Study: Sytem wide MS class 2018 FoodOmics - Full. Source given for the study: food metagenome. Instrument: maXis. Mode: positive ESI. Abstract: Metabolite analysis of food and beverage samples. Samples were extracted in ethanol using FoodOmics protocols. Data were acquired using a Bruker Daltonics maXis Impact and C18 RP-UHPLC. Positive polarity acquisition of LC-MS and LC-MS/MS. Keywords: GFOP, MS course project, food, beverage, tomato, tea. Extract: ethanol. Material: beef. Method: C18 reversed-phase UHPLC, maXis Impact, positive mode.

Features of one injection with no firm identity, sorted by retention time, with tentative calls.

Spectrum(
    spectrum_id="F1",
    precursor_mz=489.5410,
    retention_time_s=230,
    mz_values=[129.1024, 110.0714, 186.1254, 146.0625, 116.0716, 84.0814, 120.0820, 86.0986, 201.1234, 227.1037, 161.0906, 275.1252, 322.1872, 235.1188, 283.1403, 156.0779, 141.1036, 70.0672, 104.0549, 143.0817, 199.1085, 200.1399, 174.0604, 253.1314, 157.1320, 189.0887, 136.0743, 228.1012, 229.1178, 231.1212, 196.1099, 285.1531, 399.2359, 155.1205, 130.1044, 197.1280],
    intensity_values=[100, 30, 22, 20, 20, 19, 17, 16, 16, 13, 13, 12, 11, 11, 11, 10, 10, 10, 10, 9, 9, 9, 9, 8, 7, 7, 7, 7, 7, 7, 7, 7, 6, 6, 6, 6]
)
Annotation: Fragments with one fitting formula: 143.0817 C6H11N2O2+, 141.1036 C7H13N2O+, 120.0820 C8H10N+, 116.0716 C5H10NO2+, 110.0714 C5H8N3+, 84.0814 C5H10N+. Often a marker: 120.0820 (phenylalanine immonium), 110.0714 (histidine immonium), 84.0814 (lysine or pipecolate immonium); isomers are possible.

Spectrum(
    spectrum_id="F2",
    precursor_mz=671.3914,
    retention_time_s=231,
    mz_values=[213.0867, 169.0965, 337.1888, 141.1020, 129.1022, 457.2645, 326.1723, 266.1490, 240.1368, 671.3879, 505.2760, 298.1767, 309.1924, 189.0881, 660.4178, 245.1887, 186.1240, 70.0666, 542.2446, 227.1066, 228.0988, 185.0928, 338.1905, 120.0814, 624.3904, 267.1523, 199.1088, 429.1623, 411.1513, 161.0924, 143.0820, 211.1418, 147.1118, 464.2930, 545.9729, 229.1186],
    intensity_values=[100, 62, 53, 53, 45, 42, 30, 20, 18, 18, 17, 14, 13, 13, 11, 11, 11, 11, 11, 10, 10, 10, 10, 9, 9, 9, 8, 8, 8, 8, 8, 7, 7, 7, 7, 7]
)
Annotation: Fragments with one fitting formula: 161.0924 C6H13N2O3+, 143.0820 C6H11N2O2+, 120.0814 C8H10N+.

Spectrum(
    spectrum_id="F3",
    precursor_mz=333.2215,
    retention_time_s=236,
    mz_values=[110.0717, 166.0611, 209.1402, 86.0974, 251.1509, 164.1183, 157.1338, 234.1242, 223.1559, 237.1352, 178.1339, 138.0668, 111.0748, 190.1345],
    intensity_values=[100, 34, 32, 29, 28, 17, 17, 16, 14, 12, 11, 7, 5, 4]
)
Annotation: Fragments with one fitting formula: 110.0717 C5H8N3+, 86.0974 C5H12N+. Often a marker: 110.0717 (histidine immonium); isomers are possible.

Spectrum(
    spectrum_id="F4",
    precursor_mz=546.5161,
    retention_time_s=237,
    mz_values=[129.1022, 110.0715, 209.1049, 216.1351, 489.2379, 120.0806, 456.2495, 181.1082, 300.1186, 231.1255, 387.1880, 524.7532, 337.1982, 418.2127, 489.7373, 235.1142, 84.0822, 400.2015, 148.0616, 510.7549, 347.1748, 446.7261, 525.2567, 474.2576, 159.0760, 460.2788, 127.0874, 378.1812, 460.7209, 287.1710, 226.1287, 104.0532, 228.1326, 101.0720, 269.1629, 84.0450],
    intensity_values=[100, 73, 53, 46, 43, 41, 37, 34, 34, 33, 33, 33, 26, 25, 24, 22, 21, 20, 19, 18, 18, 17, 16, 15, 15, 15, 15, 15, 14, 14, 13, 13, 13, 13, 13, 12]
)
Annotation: Fragments with one fitting formula: 127.0874 C6H11N2O+, 120.0806 C8H10N+, 110.0715 C5H8N3+, 101.0720 C4H9N2O+, 84.0450 C4H6NO+. Often a marker: 120.0806 (phenylalanine immonium), 110.0715 (histidine immonium); isomers are possible.

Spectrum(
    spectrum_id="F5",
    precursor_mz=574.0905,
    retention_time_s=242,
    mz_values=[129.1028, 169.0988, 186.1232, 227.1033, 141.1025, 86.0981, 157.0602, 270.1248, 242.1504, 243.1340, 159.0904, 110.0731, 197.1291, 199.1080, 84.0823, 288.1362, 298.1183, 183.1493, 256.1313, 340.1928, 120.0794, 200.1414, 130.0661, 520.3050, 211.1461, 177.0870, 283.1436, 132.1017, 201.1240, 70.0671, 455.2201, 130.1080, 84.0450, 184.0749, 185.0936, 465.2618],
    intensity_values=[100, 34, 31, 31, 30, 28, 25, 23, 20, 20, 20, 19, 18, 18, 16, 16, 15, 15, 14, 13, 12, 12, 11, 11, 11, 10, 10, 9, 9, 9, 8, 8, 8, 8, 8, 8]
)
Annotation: Fragments with one fitting formula: 130.0661 C9H8N+, 84.0450 C4H6NO+.

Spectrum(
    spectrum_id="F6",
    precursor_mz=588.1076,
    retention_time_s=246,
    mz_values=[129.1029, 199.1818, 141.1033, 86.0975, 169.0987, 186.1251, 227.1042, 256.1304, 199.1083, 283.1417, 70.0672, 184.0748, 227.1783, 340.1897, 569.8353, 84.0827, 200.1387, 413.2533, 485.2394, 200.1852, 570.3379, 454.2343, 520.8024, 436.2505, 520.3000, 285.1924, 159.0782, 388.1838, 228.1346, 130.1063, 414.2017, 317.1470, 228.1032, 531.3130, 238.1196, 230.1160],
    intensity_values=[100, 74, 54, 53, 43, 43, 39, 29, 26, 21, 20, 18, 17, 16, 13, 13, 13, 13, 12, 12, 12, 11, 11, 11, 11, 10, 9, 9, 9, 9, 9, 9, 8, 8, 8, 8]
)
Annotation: Formula candidates: C18H27N3O17P+ 0.20. Fragments with one fitting formula: 141.1033 C7H13N2O+, 86.0975 C5H12N+.

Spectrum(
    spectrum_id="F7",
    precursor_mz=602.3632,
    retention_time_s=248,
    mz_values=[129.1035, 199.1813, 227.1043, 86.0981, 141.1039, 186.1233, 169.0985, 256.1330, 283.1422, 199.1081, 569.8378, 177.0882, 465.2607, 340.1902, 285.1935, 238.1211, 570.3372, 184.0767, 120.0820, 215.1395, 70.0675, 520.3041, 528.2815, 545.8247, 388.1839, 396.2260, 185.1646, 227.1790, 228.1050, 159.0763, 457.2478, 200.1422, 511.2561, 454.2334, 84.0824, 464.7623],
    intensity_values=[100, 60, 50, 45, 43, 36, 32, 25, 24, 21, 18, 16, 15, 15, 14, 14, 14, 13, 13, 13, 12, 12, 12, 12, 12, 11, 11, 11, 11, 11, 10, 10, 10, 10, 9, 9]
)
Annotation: Losses from the precursor: CH4O to 570.3372. Fragments with one fitting formula: 141.1039 C7H13N2O+, 120.0820 C8H10N+.

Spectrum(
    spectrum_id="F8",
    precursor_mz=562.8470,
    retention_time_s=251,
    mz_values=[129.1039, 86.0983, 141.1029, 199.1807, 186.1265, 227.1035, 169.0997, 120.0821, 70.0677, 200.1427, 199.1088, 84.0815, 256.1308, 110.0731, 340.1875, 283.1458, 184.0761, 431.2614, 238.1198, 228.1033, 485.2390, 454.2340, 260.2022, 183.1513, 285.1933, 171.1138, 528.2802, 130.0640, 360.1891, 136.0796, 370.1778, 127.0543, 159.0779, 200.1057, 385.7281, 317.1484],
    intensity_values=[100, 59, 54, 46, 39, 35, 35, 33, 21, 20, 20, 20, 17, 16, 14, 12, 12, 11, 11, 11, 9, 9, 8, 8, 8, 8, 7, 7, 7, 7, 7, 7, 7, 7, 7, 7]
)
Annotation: Fragments with one fitting formula: 127.0543 C10H7+, 120.0821 C8H10N+, 84.0815 C5H10N+. Often a marker: 120.0821 (phenylalanine immonium), 84.0815 (lysine or pipecolate immonium); isomers are possible.

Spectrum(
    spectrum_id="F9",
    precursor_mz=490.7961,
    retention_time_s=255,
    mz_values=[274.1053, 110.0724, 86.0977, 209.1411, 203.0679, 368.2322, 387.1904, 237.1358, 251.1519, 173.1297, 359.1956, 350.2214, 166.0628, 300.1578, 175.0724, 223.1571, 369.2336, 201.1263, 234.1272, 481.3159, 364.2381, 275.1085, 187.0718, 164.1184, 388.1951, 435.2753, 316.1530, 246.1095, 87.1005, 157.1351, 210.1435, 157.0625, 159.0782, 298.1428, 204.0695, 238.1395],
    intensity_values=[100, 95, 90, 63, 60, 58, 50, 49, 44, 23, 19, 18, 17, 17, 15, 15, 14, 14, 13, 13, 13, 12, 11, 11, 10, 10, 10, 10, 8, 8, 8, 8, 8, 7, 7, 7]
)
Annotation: Fragments with one fitting formula: 164.1184 C9H14N3+, 157.1351 C8H17N2O+, 86.0977 C5H12N+. Often a marker: 86.0977 (leucine or isoleucine immonium); isomers are possible.

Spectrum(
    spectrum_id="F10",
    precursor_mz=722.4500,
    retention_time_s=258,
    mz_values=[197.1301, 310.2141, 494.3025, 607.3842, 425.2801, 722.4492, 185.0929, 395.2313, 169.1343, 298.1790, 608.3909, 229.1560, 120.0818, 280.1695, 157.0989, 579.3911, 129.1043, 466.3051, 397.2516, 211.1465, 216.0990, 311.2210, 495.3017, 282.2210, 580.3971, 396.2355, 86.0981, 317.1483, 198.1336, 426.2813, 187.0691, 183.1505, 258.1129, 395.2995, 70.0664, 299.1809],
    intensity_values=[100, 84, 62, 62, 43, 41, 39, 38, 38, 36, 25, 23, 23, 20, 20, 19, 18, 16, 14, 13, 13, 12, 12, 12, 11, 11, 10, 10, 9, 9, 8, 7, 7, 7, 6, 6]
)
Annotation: C35H60N7O9+; most likely C35H59N7O9 as [M+H]+. No structure assigned. Class: Polypeptides.
Peak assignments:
722.4492 C35H60N7O9+ precursor
608.3909 C32H54N3O8+
494.3025 C24H40N5O6+
397.2516 C24H33N2O3+
395.2995 C16H39N6O5+
310.2141 C16H28N3O3+
258.1129 C15H16NO3+
229.1560 C11H21N2O3+
197.1301 C10H17N2O2+
185.0929 C8H13N2O3+
183.1505 C10H19N2O+
169.1343 C9H17N2O+
157.0989 C7H13N2O2+
120.0818 C8H10N+
70.0664 C4H8N+

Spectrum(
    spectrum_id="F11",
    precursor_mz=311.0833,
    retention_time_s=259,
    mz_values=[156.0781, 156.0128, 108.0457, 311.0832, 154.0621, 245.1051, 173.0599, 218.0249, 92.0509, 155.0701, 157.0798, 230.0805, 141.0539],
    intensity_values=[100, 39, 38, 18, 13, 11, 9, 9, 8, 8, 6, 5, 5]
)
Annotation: Likely Sulfadimethoxine, COc1cc(NS(=O)(=O)c2ccc(N)cc2)nc(OC)n1 (C12H14N4O4S, [M+H]+). Class: Benzene and substituted derivatives.
Peak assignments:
311.0832 C12H15N4O4S+ precursor
245.1051 C12H13N4O2+ (H2O2S lost)
218.0249 C6H8N3O4S+ (C6H7N lost)
156.0781 C6H10N3O2+
156.0128 C6H6NO2S+
154.0621 C6H8N3O2+
108.0457 C6H6NO+
92.0509 C6H6N+
Structure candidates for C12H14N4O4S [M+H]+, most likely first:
Sulfadimethoxine, COc1cc(NS(=O)(=O)c2ccc(N)cc2)nc(OC)n1, p=0.79
sulphamoprine, COc1cc(OC)nc(NS(=O)(=O)c2ccc(N)cc2)n1, p=0.09
Sulfadoxine, COc1ncnc(NS(=O)(=O)c2ccc(N)cc2)c1OC, p=0.05
other, p=0.07

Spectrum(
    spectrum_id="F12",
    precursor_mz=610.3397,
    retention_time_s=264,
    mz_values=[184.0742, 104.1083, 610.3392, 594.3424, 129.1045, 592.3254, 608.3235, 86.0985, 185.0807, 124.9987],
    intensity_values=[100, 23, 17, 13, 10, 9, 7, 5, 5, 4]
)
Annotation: Tentative composition C28H53NO11P+.
Peak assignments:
610.3392 C28H53NO11P+ precursor
592.3254 C28H51NO10P+ (H2O lost)
185.0807 C9H13O4+
184.0742 C5H15NO4P+
104.1083 C5H14NO+
Structure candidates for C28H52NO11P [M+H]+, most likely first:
CCCCCC(O)C=CC1OC(O)CC(O)C1CC=CCCCC(=O)OC(CO)COP(=O)([O-])OCC[N+](C)(C)C (in silico), p=0.10
other, p=0.90

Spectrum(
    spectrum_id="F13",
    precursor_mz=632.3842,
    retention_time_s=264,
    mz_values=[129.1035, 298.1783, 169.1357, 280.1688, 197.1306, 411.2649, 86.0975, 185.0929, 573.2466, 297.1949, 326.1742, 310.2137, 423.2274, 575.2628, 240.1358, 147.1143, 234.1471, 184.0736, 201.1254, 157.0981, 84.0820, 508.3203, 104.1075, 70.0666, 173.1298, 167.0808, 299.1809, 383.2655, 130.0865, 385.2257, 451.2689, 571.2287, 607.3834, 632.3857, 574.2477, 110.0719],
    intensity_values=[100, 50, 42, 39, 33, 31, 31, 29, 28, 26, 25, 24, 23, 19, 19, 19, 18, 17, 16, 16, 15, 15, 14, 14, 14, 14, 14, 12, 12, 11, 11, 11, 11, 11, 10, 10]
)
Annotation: Fragments with one fitting formula: 104.1075 C5H14NO+, 86.0975 C5H12N+, 84.0820 C5H10N+. Often a marker: 84.0820 (lysine or pipecolate immonium); isomers are possible.

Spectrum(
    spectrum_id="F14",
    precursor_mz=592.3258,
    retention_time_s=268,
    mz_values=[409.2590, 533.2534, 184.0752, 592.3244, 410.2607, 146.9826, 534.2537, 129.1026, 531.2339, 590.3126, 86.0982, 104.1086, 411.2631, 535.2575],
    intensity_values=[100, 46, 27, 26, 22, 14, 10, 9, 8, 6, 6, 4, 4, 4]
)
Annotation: C26H52NNaO10P+; most likely C26H52NO10P as [M+Na]+. No structure assigned.
Peak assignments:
592.3244 C26H52NNaO10P+ precursor
533.2534 C23H43NaO10P+ (C3H9N lost)
146.9826 C2H5NaO4P+

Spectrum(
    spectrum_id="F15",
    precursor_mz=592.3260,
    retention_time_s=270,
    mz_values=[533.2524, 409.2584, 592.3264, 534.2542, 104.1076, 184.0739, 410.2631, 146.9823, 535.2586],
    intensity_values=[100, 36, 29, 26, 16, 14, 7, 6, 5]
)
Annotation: C26H52NNaO10P+; most likely C26H52NO10P as [M+Na]+. No structure assigned. A better scan would help confirm this.
Peak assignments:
592.3264 C26H52NNaO10P+ precursor
533.2524 C23H43NaO10P+ (C3H9N lost)
146.9823 C2H5NaO4P+
104.1076 C5H14NO+

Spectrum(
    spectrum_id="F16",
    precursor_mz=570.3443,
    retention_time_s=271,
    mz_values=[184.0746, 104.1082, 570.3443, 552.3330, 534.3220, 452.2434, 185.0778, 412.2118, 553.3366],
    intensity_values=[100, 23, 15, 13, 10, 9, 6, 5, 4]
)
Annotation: A weak lead: LPC 18:1;O3, C26H52NO10P, [M+H]+.
Peak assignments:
570.3443 C26H53NO10P+ precursor
552.3330 C26H51NO9P+ (H2O lost)
534.3220 C26H49NO8P+ (2 H2O lost)
452.2434 C20H39NO8P+
412.2118 C17H35NO8P+
184.0746 C5H15NO4P+
104.1082 C5H14NO+
